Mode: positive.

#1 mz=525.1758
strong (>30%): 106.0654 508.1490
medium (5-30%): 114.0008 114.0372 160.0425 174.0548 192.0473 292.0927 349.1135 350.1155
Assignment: Assigned ions: 174.0548 C10H8NO2+, 160.0425 C6H10NO2S+, 106.0654 C7H8N+. Best ion formula, uncertain: C21H29N6O8S+. It comes off at 5.7 min.

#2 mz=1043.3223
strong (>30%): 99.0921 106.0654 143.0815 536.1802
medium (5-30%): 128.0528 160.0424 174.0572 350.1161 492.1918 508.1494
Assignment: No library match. No confident formula. Low-mass fragments fit 143.0815 C6H11N2O2+, 106.0654 C7H8N+, 99.0921 C5H11N2+. It comes off at 5.5 min.

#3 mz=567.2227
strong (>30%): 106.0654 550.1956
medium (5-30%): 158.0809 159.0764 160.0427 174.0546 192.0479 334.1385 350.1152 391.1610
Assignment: Main product ions: 174.0546 C10H8NO2+, 160.0427 C6H10NO2S+, 158.0809 C7H12NO3+, 106.0654 C7H8N+. Best ion formula, uncertain: C24H35N6O8S+. It comes off at 6.0 min.

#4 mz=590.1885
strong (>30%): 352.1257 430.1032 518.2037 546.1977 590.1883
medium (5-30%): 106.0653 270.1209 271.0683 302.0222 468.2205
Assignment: Best ion formula, uncertain: C24H33N5NaO9S+. This ion alone may not settle the call. It comes off at 5.5 min.

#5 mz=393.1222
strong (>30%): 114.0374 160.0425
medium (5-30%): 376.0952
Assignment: Fragment formulas: 160.0425 C6H10NO2S+, 114.0374 C5H8NS+. C17H21N4O5S+; most likely C17H20N4O5S as [M+H]+. No structure assigned. It comes off at 6.3 min.

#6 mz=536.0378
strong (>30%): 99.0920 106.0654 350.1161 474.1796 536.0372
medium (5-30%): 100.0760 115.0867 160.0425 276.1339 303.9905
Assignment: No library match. No confident formula. Low-mass fragments fit 106.0654 C7H8N+, 100.0760 C5H10NO+, 99.0920 C5H11N2+. It comes off at 5.9 min.

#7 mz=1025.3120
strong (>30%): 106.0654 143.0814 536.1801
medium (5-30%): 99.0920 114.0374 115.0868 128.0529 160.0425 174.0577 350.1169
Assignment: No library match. No confident formula. Low-mass fragments fit 143.0814 C6H11N2O2+, 106.0654 C7H8N+, 99.0920 C5H11N2+. It comes off at 5.6 min.

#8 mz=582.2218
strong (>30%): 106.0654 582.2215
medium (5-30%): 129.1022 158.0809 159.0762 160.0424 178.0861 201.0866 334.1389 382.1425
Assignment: Peaks explained: 201.0866 C8H13N2O4+, 178.0861 C10H12NO2+, 160.0424 C6H10NO2S+, 158.0809 C7H12NO3+, 129.1022 C6H13N2O+, 106.0654 C7H8N+. Best ion formula, uncertain: C25H36N5O9S+. It comes off at 6.1 min.

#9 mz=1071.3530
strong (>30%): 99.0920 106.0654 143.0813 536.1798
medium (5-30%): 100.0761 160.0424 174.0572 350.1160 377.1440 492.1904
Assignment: Fragment formulas: 160.0424 C6H10NO2S+, 143.0813 C6H11N2O2+, 106.0654 C7H8N+, 100.0761 C5H10NO+, 99.0920 C5H11N2+. Best ion formula, uncertain: C46H59N10O16S2+. It comes off at 5.6 min.

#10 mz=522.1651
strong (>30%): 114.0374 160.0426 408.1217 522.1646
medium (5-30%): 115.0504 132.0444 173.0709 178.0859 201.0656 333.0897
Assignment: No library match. No confident formula. Low-mass fragments fit 173.0709 C10H9N2O+, 132.0444 C8H6NO+, 115.0504 C4H7N2O2+. It comes off at 5.7 min.

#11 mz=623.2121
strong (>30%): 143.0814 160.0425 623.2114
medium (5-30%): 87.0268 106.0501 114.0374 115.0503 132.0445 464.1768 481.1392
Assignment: Assigned ions: 464.1768 C24H26N5O3S+, 160.0425 C6H10NO2S+, 143.0814 C6H11N2O2+, 114.0374 C5H8NS+. C26H35N6O10S+; most likely C26H34N6O10S as [M+H]+. No structure assigned. Likely class: Carboxylic acids and derivatives. It comes off at 5.5 min.
Possible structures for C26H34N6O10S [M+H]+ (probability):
CCN1CCN(C(=O)NC(C(=O)NC(C(=O)NC(CO)C(=O)O)C2NC(C(=O)O)C(C)(C)S2)c2ccccc2)C(=O)C1=O (in silico), p=13%
none of these, p=87%

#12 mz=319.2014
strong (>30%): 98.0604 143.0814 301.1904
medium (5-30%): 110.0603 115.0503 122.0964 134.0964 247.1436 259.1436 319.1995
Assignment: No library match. No confident formula. Low-mass fragments fit 143.0814 C6H11N2O2+, 110.0603 C6H8NO+, 98.0604 C5H8NO+. It comes off at 5.7 min.

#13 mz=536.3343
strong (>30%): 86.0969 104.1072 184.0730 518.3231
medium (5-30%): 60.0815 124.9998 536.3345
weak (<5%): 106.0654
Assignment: Main product ions: 184.0730 C5H15NO4P+, 104.1072 C5H14NO+, 86.0969 C5H12N+. A weak lead: LPC 18:2;O, C26H50NO8P, [M+H]+. It comes off at 7.4 min.

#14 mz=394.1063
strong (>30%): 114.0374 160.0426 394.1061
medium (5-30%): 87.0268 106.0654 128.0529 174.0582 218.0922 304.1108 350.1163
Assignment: Assigned ions: 160.0426 C6H10NO2S+, 128.0529 C6H10NS+, 114.0374 C5H8NS+. C17H20N3O6S+; most likely C17H19N3O6S as [M+H]+. No structure assigned. Likely class: Carboxylic acids and derivatives. It comes off at 5.6 min.

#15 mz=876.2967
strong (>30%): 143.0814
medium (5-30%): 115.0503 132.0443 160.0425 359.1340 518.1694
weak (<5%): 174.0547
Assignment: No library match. No confident formula. Low-mass fragments fit 143.0814 C6H11N2O2+, 132.0443 C8H6NO+, 115.0503 C4H7N2O2+. It comes off at 6.0 min.

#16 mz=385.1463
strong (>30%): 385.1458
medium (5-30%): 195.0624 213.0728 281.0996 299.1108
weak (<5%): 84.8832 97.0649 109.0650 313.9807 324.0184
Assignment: Main product ions: 299.1108 C12H20NaO7+, 281.0996 C12H18NaO6+. [M+Na]+ of C16H26O9; best candidate, uncertain: CC(O)CC(=O)OC(C)CC(=O)OC(C)CC(=O)OC(C)CC(=O)O. It comes off at 6.0 min.
Possible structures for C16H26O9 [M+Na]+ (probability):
CC(O)CC(=O)OC(C)CC(=O)OC(C)CC(=O)OC(C)CC(=O)O, p=54%
none of these, p=46%

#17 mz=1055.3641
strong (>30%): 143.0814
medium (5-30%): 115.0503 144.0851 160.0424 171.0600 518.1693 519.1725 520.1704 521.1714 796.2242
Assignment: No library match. No confident formula. Low-mass fragments fit 115.0503 C4H7N2O2+. It comes off at 6.0 min.

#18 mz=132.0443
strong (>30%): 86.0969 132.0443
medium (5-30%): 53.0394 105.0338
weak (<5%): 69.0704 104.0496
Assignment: Main product ions: 105.0338 C7H5O+, 104.0496 C7H6N+. Best ion formula, uncertain: C8H6NO+. Some main peaks are unassigned, so the spectrum may be mixed. It comes off at 6.0 min.

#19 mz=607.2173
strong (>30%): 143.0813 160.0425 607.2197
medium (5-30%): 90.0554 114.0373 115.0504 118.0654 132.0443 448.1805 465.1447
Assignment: Fragments: 160.0425 C6H10NO2S+, 143.0813 C6H11N2O2+. Best ion formula, uncertain: C26H35N6O9S+. It comes off at 5.6 min.
Possible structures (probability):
CCOC(=O)OC(=O)C1N2C(=O)C(NC(=O)C(NC(=O)N3CCN(CC)C(=O)C3=O)c3ccccc3)C2SC1(C)C as [M+NH4]+, p=30%
CCN1CCN(C(=O)NC(C(=O)NCC2NC(C(=O)NC(CC(=O)O)C(=O)O)C(C)(C)S2)c2ccccc2)C(=O)C1=O as [M+H]+ (in silico), p=5%
none of these, p=65%

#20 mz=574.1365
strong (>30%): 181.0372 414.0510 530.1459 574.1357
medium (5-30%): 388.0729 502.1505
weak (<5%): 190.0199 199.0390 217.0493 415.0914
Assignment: C23H29KN5O8S+; most likely C23H29N5O8S as [M+K]+. No structure assigned. This ion alone may not settle the call. It comes off at 5.5 min.

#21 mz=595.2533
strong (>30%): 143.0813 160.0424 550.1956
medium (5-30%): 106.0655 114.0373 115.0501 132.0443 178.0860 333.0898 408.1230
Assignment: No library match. No confident formula. Low-mass fragments fit 132.0443 C8H6NO+, 115.0501 C4H7N2O2+, 106.0655 C7H8N+. It comes off at 6.1 min.

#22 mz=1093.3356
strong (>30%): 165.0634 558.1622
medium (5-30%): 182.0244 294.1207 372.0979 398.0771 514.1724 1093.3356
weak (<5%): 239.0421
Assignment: [2M+Na]+ of C23H29N5O8S; a weak lead is CCN(CCNC(=O)NC(C(=O)NC1C(=O)N2C1SC(C)(C)C2C(=O)O)c1ccccc1)C(=O)C(=O)O or something close to it. This ion alone may not settle the call. It comes off at 5.6 min.

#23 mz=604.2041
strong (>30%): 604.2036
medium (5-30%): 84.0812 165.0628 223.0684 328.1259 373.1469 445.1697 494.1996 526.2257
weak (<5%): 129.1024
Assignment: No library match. No confident formula. Low-mass fragments fit 129.1024 C6H13N2O+, 84.0812 C5H10N+. It comes off at 6.1 min.

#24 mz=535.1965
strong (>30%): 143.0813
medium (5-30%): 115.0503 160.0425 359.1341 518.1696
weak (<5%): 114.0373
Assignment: Assigned ions: 359.1341 C21H19N4S+, 160.0425 C6H10NO2S+, 143.0813 C6H11N2O2+, 115.0503 C4H7N2O2+. Likely piperacillin, CCN1CCN(C(=O)NC(C(=O)NC2C(=O)N3C2SC(C)(C)C3C(=O)O)c2ccccc2)C(=O)C1=O or a close isomer (C23H27N5O7S, [M+NH4]+). Likely class: Carboxylic acids and derivatives. It comes off at 6.2 min.
Possible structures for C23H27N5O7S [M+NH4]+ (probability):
piperacillin, CCN1CCN(C(=O)NC(C(=O)NC2C(=O)N3C2SC(C)(C)C3C(=O)O)c2ccccc2)C(=O)C1=O, p=81%
CCN1CCN(C(=O)N2C(=O)C(C3NC(C(=O)O)C(C)(C)S3)NC(=O)C2c2ccccc2)C(=O)C1=O, p=4%
none of these, p=15%

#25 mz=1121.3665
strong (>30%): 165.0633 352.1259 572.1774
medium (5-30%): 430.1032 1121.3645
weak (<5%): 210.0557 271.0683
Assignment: C48H62N10NaO16S2+; most likely C24H31N5O8S as [2M+Na]+. No structure assigned. Likely class: Carboxylic acids and derivatives. This ion alone may not settle the call. It comes off at 6.1 min.

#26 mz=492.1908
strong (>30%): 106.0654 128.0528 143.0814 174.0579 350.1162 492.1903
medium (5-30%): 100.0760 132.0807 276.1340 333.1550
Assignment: Fragments: 143.0814 C6H11N2O2+, 128.0528 C6H10NS+, 106.0654 C7H8N+. [M+H]+ of C22H29N5O6S; best candidate, uncertain: CCN1CCN(C(=O)NC(C(=O)NCC2NC(C(=O)O)C(C)(C)S2)c2ccccc2)C(=O)C1=O. Likely class: Carboxylic acids and derivatives. It comes off at 5.5 min.
Possible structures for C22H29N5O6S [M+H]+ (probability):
CCN1CCN(C(=O)NC(C(=O)NCC2NC(C(=O)O)C(C)(C)S2)c2ccccc2)C(=O)C1=O, p=65%
none of these, p=35%

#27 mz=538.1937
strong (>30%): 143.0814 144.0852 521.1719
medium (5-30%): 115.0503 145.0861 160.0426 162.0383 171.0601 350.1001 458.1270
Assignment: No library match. No confident formula. Low-mass fragments fit 143.0814 C6H11N2O2+, 115.0503 C4H7N2O2+. It comes off at 6.0 min.

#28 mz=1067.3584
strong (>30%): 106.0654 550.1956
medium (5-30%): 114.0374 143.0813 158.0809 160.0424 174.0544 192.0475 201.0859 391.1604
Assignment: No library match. No confident formula. Low-mass fragments fit 106.0654 C7H8N+. It comes off at 6.0 min.

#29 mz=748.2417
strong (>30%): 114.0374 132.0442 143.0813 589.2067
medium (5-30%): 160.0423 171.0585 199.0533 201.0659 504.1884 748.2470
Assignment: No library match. No confident formula. It comes off at 6.7 min.

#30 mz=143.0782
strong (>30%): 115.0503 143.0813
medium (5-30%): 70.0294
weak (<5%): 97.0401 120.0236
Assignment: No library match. No confident formula. It comes off at 6.1 min.

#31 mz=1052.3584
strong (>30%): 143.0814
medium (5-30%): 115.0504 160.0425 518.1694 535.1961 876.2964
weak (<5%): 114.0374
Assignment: Fragment formulas: 160.0425 C6H10NO2S+, 143.0814 C6H11N2O2+. Best ion formula, uncertain: C46H58N11O14S2+. It comes off at 6.0 min.
Possible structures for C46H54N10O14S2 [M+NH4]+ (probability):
CCN1CCN(C(=O)NC(C(=O)NC2C(=O)N3C2SC(C)(C)C3C(=O)N2C(C(NC(=O)C(NC(=O)N3CCN(CC)C(=O)C3=O)c3ccccc3)C(=O)O)SC(C)(C)C2C(=O)O)c2ccccc2)C(=O)C1=O, p=27%
none of these, p=73%

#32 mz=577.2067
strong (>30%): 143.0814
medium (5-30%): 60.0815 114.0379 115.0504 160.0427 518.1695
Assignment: Composition C25H33N6O8S+; not identified further. It comes off at 6.0 min.
Possible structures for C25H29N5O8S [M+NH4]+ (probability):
CCN1CCN(C(=O)NC(C(=O)N(C(C)=O)C2C(=O)N3C2SC(C)(C)C3C(=O)O)c2ccccc2)C(=O)C1=O, p=25%
none of these, p=75%

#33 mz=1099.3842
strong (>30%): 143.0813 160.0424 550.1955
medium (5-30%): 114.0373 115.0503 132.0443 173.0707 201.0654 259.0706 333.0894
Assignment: C48H63N10O16S2+; most likely C24H31N5O8S as [2M+H]+. No structure assigned. Likely class: Carboxylic acids and derivatives. This ion alone may not settle the call. It comes off at 6.1 min.

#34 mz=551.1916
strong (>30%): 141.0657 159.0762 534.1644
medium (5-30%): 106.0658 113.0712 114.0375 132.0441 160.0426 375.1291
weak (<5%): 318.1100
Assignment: Fragments: 159.0762 C6H11N2O3+, 141.0657 C6H9N2O2+. [M+NH4]+ of C23H27N5O8S; a weak lead is CC1(C)SC2C(NC(=O)C(NC(=O)N3CCN(CCO)C(=O)C3=O)c3ccccc3)C(=O)N2C1C(=O)O or something close to it. It comes off at 5.6 min.
Possible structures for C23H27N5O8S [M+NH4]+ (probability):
CC1(C)SC2C(NC(=O)C(NC(=O)N3CCN(CCO)C(=O)C3=O)c3ccccc3)C(=O)N2C1C(=O)O, p=65%
CCN1CC(O)N(C(=O)NC(C(=O)NC2C(=O)N3C2SC(C)(C)C3C(=O)O)c2ccccc2)C(=O)C1=O, p=3%
none of these, p=32%

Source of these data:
Organism or sample type: Homo sapiens
Study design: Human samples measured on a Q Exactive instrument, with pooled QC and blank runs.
Method: Q Exactive
Data set: data grenoble-08-06-2020-blabla
